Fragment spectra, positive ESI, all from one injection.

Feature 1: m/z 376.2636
strong (>30%): 86.0600 [C4H8NO+] 145.1010 [C11H13+]
medium (5-30%): 117.0698 [C9H9+] 119.0854 [C9H11+] 131.0854 159.1166 [C12H15+] 185.1324 [C14H17+] 230.1532 [C15H20NO+] 344.2273 376.2628 [C26H34NO+ precursor]
weak (<5%): 157.1010
Annotation: Ion formula probably C26H34NO+. (p = 0.58). Observed at 442 s.

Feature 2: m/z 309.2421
strong (>30%): 71.0857 [C5H11+] 81.0699 [C6H9+] 93.0698 [C7H9+] 99.0803 [C6H11O+] 107.0854 [C8H11+] 121.1010 [C9H13+] 135.1166 [C10H15+] 179.1428 [C12H19O+] 277.2159 [C18H29O2+ (CH4O lost)]
medium (5-30%): 67.0545 [C5H7+] 79.0544 [C6H7+] 95.0854 [C7H11+] 151.1116 [C10H15O+] 207.1741 [C14H23O+]
Annotation: A weak lead: FA 18:3;O methyl ester, C19H32O3, [M+H]+. (p = 0.65). Observed at 450 s.

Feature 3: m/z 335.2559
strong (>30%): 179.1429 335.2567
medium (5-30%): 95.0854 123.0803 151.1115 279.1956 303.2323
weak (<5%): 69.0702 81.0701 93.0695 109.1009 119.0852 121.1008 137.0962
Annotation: Candidate ion formulas, none certain: C19H36NaO3+ (90% of fragment height). Low-mass fragments fit 151.1115 C10H15O+, 123.0803 C8H11O+, 121.1008 C9H13+, 119.0852 C9H11+, 109.1009 C8H13+, 95.0854 C7H11+, 93.0695 C7H9+, 81.0701 C6H9+, 69.0702 C5H9+. Observed at 444 s.

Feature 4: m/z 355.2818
strong (>30%): 355.2816 [C19H40NaO4+ precursor]
medium (5-30%): 57.0339 [C3H5O+] 67.0544 [C5H7+] 69.0701 [C5H9+] 81.0700 [C6H9+] 83.0855 [C6H11+] 95.0853 [C7H11+] 109.1010 [C8H13+]
weak (<5%): 57.0702 [C4H9+] 97.1012 [C7H13+] 103.0386 [C4H7O3+] 123.1166 [C9H15+] 133.1010 [C10H13+] 231.2104 [C17H27+]
Annotation: [M+Na]+ of C19H40O4; a weak lead is 2-[2-(2-tridecoxyethoxy)ethoxy]ethanol, CCCCCCCCCCCCCOCCOCCOCCO or something close to it. Likely class: Organooxygen compounds. Another ion of the same compound would help confirm this. (p = 0.55). Observed at 441 s.

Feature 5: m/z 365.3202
strong (>30%): 157.1011 [C12H13+] 159.1167 [C12H15+] 365.3196 [C27H41+ precursor]
medium (5-30%): 69.0700 [C5H9+] 81.0699 [C6H9+] 95.0854 [C7H11+] 97.1010 [C7H13+] 109.1012 [C8H13+] 263.2011
weak (<5%): 57.0703 [C4H9+] 83.0856 [C6H11+] 123.1167 [C9H15+] 171.1170 [C13H15+] 211.1483 [C16H19+]
Annotation: Ion formula probably C27H41+. (p = 0.78). Observed at 457 s.

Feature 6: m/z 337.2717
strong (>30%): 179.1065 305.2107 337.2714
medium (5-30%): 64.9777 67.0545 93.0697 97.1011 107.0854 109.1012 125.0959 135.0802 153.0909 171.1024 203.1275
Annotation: Ion formula probably C19H38NaO3+. Another ion of the same compound would help confirm this. Observed at 470 s.

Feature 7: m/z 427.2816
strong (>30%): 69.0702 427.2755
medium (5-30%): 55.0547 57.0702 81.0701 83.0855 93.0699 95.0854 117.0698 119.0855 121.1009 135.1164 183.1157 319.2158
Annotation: Candidate ion formulas, none certain: C25H40NaO4+ (81% of fragment height). Low-mass fragments fit 135.1164 C10H15+, 121.1009 C9H13+, 119.0855 C9H11+, 117.0698 C9H9+, 95.0854 C7H11+, 93.0699 C7H9+, 83.0855 C6H11+, 81.0701 C6H9+, 69.0702 C5H9+, 57.0702 C4H9+, 55.0547 C4H7+. Observed at 454 s.

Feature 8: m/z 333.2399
strong (>30%): 333.2403 [C19H34NaO3+ precursor]
medium (5-30%): 67.0545 [C5H7+] 79.0544 [C6H7+] 81.0700 [C6H9+] 93.0698 [C7H9+] 95.0854 [C7H11+] 107.0854 [C8H11+] 121.1009 [C9H13+] 135.1166 [C10H15+]
weak (<5%): 69.0702 [C5H9+] 109.1011 [C8H13+] 119.0854 [C9H11+] 149.1325 [C11H17+] 301.2155
Annotation: A weak lead: FA 18:2;O methyl ester, C19H34O3, [M+Na]+. Another ion of the same compound would help confirm this. (p = 0.52). Observed at 439 s.

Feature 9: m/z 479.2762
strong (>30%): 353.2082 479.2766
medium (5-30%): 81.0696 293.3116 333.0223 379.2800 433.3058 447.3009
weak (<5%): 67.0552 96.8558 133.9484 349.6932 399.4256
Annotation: Ion formula C28H40NaO5+; adduct and structure open. Another ion of the same compound would help confirm this. Observed at 442 s.

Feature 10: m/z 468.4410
strong (>30%): 62.0604 [C2H8NO+] 311.2942 [C20H39O2+] 368.3521 [C23H46NO2+] 468.4407 [C29H58NO3+ precursor]
medium (5-30%): 57.0703 [C4H9+] 81.0699 [C6H9+] 84.0810 [C5H10N+] 85.0649 [C5H9O+] 102.0912 [C5H12NO+] 123.1166 [C9H15+] 328.3205 [C20H42NO2+]
weak (<5%): 83.0856 95.0850
Annotation: Likely CCCCCCCCCCCCCCCCCC(=O)OCCN1C(C)(C)CC(O)CC1(C)C or a close isomer (C29H57NO3, [M+H]+). Likely class: Fatty Acyls. (p = 0.72). Observed at 479 s.
Candidates for C29H57NO3 [M+H]+, with the chance of each: CCCCCCCCCCCCCCCCCC(=O)OCCN1C(C)(C)CC(O)CC1(C)C, p=0.72; none of these, p=0.28

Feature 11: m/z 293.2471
strong (>30%): 67.0545 [C5H7+] 81.0699 [C6H9+] 95.0854 [C7H11+] 109.1010 [C8H13+]
medium (5-30%): 69.0701 [C5H9+] 93.0698 [C7H9+] 107.0853 [C8H11+] 121.1009 [C9H13+] 123.1166 [C9H15+] 135.1166 [C10H15+] 137.1322 [C10H17+] 173.1322 261.2209 [C18H29O+ (CH4O lost)] 293.2470 [C19H33O2+ precursor]
Annotation: A weak lead: FA 18:3 methyl ester, C19H32O2, [M+H]+. (p = 0.59). Observed at 438 s.

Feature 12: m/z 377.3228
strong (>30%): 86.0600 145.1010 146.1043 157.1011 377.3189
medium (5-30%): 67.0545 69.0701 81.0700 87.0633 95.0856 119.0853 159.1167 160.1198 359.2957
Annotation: Low-mass fragments fit 159.1167 C12H15+, 157.1011 C12H13+, 145.1010 C11H13+, 119.0853 C9H11+, 95.0856 C7H11+, 86.0600 C4H8NO+, 81.0700 C6H9+, 69.0701 C5H9+, 67.0545 C5H7+. Observed at 442 s.

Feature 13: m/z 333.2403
strong (>30%): 69.0701 [C5H9+] 149.1324 [C11H17+] 301.2160 333.2399 [C19H34NaO3+ precursor]
medium (5-30%): 81.0700 [C6H9+] 93.0697 [C7H9+] 95.0855 [C7H11+] 107.0853 [C8H11+] 109.1010 [C8H13+] 111.1167 [C8H15+] 121.1010 [C9H13+] 135.1166 [C10H15+] 191.1065 205.1947 [C15H25+]
Annotation: Ion formula probably C19H34NaO3+. Another ion of the same compound would help confirm this. (p = 0.66). Observed at 483 s.

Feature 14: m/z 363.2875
strong (>30%): 90.9765 179.1428 [C12H19O+] 363.2886 [C23H39O3+ precursor]
medium (5-30%): 81.0699 [C6H9+] 95.0853 [C7H11+] 107.0853 [C8H11+] 109.0646 [C7H9O+] 123.0802 [C8H11O+] 158.9638 307.2261 [C19H31O3+ (C4H8 lost)] 331.2606
weak (<5%): 69.0700 [C5H9+] 147.1163 [C11H15+] 226.9508
Annotation: [M+H]+ of C23H38O3; a weak lead is methyl 11-(3,4-dimethyl-5-pentylfuran-2-yl)undec-10-enoate, CCCCCc1oc(C=CCCCCCCCCC(=O)OC)c(C)c1C or something close to it. (p = 0.52). Observed at 481 s.
Candidates for C23H38O3 [M+H]+, with the chance of each: methyl 11-(3,4-dimethyl-5-pentylfuran-2-yl)undec-10-enoate, CCCCCc1oc(C=CCCCCCCCCC(=O)OC)c(C)c1C, p=0.40; none of these, p=0.60

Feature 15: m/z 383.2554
strong (>30%): 383.2553 [C23H36NaO3+ precursor]
medium (5-30%): 81.0700 [C6H9+] 83.0856 [C6H11+] 157.1010 [C12H13+] 159.1166 [C12H15+] 185.1323 [C14H17+] 199.1480 [C15H19+] 211.1479 [C16H19+] 213.1634 [C16H21+] 225.1633 [C17H21+] 365.3201
weak (<5%): 69.0701 [C5H9+] 197.1326 [C15H17+] 253.1951 [C19H25+]
Annotation: Ion formula probably C23H36NaO3+. Another ion of the same compound would help confirm this. (p = 0.81). Observed at 454 s.

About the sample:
Source given for the study: environmental samples
MS platform: Q Exactive
Preparation in this study: Extraction in 7:3 MeOH:water (bulk) or 9:1 ethanol:water (swabs), Oasis HLB SPE, Vanquish UHPLC Kinetex C18, Q Exactive positive-mode DDA.
Study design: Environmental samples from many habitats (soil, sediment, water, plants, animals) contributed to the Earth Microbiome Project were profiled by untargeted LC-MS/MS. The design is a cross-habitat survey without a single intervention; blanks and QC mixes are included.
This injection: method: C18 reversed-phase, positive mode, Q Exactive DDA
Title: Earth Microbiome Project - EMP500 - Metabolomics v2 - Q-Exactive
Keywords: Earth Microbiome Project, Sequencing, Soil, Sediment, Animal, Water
